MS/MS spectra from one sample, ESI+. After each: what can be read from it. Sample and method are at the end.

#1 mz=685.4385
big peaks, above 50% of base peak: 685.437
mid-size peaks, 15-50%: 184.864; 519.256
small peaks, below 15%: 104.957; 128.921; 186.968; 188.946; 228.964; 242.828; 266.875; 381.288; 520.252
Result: Best ion formula, uncertain: C42H63NaO4P+. Another ion of the same compound would help confirm this. Retention 383 s.

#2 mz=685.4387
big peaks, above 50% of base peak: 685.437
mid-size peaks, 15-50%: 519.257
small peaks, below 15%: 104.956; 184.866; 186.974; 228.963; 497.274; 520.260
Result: Best ion formula, uncertain: C42H63NaO4P+. Another ion of the same compound would help confirm this. Retention 384 s.

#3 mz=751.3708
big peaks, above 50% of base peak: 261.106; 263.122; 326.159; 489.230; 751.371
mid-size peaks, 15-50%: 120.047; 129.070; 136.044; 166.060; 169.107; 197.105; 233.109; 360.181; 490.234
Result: No formula scored well. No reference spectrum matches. Retention 184 s.

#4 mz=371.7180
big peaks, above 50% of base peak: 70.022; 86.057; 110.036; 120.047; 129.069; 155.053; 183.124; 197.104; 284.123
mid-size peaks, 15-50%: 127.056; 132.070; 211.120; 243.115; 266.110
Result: No formula scored well. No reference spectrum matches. Retention 212 s.

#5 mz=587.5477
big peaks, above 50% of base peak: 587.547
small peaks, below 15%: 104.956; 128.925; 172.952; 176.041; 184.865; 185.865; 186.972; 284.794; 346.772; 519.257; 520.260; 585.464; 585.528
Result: Reads as inorganic or metal-containing ion. A better scan would help confirm this. Confidence 0.78. Retention 416 s.

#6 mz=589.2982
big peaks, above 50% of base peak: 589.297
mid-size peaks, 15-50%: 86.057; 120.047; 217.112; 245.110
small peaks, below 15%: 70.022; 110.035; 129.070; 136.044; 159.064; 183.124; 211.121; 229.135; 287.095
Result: No formula scored well. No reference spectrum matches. Retention 219 s.

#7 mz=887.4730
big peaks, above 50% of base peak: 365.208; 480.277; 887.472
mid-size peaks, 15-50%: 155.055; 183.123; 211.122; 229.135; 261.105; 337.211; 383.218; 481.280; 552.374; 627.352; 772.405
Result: No formula scored well. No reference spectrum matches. Retention 201 s.

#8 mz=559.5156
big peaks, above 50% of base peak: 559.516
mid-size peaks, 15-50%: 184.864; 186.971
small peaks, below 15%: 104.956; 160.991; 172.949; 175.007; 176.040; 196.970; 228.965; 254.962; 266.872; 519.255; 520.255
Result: Reads as inorganic or metal-containing ion. Confidence 0.80. Retention 437 s.

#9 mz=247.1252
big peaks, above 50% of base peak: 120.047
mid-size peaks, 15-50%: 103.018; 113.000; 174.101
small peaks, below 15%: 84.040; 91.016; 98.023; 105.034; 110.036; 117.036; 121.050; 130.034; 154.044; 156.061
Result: No formula scored well. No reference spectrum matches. Retention 186 s.

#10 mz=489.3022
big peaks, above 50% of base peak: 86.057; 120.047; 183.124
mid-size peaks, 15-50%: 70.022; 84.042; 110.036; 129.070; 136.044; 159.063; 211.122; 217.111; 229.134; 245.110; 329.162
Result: No formula scored well. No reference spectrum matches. Retention 199 s.

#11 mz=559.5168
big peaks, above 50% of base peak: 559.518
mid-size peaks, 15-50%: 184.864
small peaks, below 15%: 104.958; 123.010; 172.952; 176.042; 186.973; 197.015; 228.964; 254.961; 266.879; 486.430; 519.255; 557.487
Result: Reads as inorganic or metal-containing ion. Confidence 0.80. Retention 458 s.

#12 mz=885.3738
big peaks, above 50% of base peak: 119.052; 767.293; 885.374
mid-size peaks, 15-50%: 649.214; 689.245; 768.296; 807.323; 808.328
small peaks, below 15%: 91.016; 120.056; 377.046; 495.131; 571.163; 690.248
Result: Best ion formula, uncertain: C42H61O20+. Another ion of the same compound would help confirm this. Retention 394 s.

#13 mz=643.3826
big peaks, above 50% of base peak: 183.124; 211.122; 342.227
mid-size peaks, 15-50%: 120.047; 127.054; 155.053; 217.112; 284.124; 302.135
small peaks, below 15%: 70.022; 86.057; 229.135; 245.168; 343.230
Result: Small ions: 127.054 C10H7+. No formula scored well. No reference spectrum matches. Retention 205 s.

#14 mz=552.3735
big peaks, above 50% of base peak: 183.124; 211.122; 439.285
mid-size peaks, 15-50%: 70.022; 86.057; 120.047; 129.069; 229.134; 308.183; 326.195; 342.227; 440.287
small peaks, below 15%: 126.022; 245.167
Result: No formula scored well. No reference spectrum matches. Retention 193 s.

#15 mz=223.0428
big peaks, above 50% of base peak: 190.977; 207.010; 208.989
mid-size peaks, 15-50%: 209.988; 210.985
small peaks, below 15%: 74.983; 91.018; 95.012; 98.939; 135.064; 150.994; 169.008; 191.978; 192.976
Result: Reads as inorganic or metal-containing ion. A better scan would help confirm this. Confidence 0.75. Retention 241 s.

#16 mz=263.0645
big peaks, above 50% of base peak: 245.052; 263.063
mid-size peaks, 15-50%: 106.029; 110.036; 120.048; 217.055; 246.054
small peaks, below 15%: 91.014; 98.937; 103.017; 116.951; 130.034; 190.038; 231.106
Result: Mass differences fit H2O to 245.052. No formula scored well. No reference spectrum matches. Retention 235 s.

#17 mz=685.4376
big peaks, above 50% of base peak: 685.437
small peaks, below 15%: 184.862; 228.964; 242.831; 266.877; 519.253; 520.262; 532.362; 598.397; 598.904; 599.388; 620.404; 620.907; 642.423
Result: Best ion formula, uncertain: C42H63NaO4P+. Another ion of the same compound would help confirm this. Retention 397 s.

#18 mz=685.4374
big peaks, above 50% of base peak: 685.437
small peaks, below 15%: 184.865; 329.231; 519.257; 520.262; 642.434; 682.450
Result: Best ion formula, uncertain: C42H63NaO4P+. Another ion of the same compound would help confirm this. Retention 394 s.

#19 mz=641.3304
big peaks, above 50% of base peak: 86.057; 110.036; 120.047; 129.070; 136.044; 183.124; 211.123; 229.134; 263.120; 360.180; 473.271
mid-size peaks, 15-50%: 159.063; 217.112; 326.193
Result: No formula scored well. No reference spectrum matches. Retention 195 s.

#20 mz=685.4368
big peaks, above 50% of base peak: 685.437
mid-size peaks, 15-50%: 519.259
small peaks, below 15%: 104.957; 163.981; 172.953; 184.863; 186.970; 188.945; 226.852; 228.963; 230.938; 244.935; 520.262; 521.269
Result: Composition C42H63NaO4P+; not identified further. Another ion of the same compound would help confirm this. Retention 388 s.

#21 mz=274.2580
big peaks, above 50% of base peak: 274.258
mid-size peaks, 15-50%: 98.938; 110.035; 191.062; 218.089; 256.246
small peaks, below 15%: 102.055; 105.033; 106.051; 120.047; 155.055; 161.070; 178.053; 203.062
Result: Mass differences fit H2O to 256.246. No formula scored well. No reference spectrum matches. Retention 257 s.

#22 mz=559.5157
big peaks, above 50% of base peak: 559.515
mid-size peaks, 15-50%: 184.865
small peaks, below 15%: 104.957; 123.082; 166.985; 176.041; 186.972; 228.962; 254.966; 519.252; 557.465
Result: Reads as inorganic or metal-containing ion. Confidence 0.80. Retention 465 s.

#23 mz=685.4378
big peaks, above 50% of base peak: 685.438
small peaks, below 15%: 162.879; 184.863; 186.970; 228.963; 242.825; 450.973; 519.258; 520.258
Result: Composition C42H63NaO4P+; not identified further. Another ion of the same compound would help confirm this. Retention 386 s.

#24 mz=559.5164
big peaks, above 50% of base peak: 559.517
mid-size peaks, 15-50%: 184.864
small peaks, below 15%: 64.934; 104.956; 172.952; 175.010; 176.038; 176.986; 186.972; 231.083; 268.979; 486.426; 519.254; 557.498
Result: Reads as inorganic or metal-containing ion. Confidence 0.80. Retention 456 s.

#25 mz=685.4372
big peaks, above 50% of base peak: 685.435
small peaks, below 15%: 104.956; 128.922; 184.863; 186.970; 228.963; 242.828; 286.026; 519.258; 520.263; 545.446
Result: Composition C42H63NaO4P+; not identified further. Another ion of the same compound would help confirm this. Retention 389 s.

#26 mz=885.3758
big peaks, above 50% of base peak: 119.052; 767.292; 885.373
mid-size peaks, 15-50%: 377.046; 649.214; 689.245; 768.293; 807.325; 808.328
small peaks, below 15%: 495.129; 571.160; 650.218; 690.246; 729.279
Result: Best ion formula, uncertain: C42H61O20+. Another ion of the same compound would help confirm this. Retention 393 s.

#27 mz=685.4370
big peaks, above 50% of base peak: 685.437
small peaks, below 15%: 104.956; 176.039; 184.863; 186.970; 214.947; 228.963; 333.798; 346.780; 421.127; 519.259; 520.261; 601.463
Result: Best ion formula, uncertain: C42H63NaO4P+. Another ion of the same compound would help confirm this. Retention 410 s.

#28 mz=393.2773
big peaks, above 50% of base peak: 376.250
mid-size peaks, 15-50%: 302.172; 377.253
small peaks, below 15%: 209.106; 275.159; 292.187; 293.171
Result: Mass differences fit NH3 to 376.250. Formula candidates: C22H37N2O4+ 0.23. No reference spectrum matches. Retention 262 s.

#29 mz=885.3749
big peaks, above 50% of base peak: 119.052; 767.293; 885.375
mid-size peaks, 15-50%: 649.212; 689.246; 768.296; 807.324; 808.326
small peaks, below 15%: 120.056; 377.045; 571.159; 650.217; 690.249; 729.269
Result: Best ion formula, uncertain: C42H61O20+. Another ion of the same compound would help confirm this. Confidence 0.67. Retention 397 s.
Peak assignments: 649.212 C31H37O15+; 767.293 C40H47O15+ (loss of C2H14O5); 807.324 C36H55O20+ (loss of C6H6); 885.375 precursor

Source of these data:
Sample origin: Paenibacillus
Mass spectrometer: impact HD
Material: bacterial culture extract
Treatment: coffee extract
Time: 96 h
Medium: Nutrient Broth
Dataset: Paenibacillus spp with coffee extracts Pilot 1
